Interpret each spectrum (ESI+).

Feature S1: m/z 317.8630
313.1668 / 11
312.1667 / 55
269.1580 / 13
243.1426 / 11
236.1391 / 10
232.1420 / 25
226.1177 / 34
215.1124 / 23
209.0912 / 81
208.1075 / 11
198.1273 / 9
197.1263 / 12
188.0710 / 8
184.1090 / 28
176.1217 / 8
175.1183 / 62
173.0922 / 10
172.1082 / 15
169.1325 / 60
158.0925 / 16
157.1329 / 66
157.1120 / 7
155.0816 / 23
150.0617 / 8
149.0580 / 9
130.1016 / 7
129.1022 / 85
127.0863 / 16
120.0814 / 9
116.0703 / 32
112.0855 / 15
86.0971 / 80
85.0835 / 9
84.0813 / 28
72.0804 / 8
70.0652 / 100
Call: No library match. No confident formula. Fragments with one fitting formula: 116.0703 C5H10NO2+, 86.0971 C5H12N+, 84.0813 C5H10N+, 72.0804 C4H10N+, 70.0652 C4H8N+. tR 2.6 min.

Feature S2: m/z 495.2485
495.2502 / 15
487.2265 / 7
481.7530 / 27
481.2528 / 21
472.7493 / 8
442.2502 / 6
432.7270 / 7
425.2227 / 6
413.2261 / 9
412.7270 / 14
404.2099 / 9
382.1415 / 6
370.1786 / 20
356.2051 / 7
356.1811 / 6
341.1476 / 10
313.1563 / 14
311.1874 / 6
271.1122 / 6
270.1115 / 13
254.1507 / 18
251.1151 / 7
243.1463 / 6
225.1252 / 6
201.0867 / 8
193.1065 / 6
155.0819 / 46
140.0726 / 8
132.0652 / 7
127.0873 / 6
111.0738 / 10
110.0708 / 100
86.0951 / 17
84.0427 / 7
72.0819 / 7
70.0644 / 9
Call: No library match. No confident formula. Fragments with one fitting formula: 132.0652 C5H10NO3+, 110.0708 C5H8N3+, 70.0644 C4H8N+. tR 2.6 min.

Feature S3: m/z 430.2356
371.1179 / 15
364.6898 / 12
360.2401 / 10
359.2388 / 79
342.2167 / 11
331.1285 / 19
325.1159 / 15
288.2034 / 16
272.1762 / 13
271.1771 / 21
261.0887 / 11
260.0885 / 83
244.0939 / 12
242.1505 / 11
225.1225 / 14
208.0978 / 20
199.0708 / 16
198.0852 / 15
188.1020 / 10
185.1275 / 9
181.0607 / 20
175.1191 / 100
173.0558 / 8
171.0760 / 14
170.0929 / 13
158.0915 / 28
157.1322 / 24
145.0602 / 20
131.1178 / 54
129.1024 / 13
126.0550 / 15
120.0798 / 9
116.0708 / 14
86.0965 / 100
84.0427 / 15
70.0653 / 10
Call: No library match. No confident formula. Fragments with one fitting formula: 171.0760 C7H11N2O3+, 158.0915 C6H12N3O2+, 145.0602 C5H9N2O3+, 131.1178 C6H15N2O+, 129.1024 C6H13N2O+, 126.0550 C6H8NO2+, 120.0798 C8H10N+, 116.0708 C5H10NO2+, 86.0965 C5H12N+, 70.0653 C4H8N+. tR 2.7 min.

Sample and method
Source: Acinonyx jubatus
MS platform: maXis
Preparation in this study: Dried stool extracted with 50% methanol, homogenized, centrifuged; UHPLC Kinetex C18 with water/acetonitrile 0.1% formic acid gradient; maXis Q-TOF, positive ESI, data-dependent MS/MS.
Material: feces
Treatment: Special Beef diet
Health: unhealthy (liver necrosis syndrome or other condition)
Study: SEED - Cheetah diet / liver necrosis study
